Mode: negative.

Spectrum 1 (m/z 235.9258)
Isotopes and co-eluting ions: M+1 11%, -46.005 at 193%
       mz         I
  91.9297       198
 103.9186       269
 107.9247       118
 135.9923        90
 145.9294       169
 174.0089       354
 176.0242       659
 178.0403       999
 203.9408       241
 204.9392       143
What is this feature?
Reads as inorganic or metal-containing ion. Eluted at 1130 s. CE 21.5.

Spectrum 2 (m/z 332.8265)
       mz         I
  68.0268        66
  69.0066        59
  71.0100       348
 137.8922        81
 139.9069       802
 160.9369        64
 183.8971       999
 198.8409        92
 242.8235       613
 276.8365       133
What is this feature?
Reads as inorganic or metal-containing ion. Eluted at 1129 s. CE 21.5.

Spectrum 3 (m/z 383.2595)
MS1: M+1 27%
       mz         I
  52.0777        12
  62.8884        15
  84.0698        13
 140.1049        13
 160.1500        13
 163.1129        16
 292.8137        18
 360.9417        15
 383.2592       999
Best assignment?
Tentative composition C25H35O3-. A better scan would help confirm this. Eluted at 1130 s. CE 21.5.

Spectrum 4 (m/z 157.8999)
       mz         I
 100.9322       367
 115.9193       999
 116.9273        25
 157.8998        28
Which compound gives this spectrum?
Reads as inorganic or metal-containing ion. Eluted at 1127 s. CE 21.5.

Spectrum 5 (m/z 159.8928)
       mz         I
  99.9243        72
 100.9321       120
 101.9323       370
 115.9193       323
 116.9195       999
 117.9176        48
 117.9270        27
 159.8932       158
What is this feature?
Reads as inorganic or metal-containing ion. The spectrum may be mixed. Eluted at 1128 s. CE 21.5.

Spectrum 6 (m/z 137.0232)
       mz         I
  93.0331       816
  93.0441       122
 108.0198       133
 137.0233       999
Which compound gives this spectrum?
Reads as inorganic or metal-containing ion. A better scan would help confirm this. The spectrum may be mixed. Eluted at 1130 s. CE 21.5.

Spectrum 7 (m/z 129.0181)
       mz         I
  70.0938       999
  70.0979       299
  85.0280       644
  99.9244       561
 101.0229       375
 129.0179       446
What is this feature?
Reads as inorganic or metal-containing ion. A better scan would help confirm this. The spectrum may be mixed. Eluted at 1130 s. CE 21.5.

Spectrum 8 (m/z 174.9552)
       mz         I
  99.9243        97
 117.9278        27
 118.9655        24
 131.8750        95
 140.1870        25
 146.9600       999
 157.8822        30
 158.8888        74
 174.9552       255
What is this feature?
Reads as inorganic or metal-containing ion. A better scan would help confirm this. Eluted at 1129 s. CE 21.5.

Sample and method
Organism: Solanum lycopersicum
MS platform: Thermo Q Exactive Plus Orbitrap
Preparation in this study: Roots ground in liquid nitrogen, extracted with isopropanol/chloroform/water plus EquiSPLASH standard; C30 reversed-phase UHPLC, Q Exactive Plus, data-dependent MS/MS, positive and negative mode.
Treatment: control (no waterlogging)
Method: C30 reversed phase, negative mode
Material: roots
Strain: Moneymaker
Extract: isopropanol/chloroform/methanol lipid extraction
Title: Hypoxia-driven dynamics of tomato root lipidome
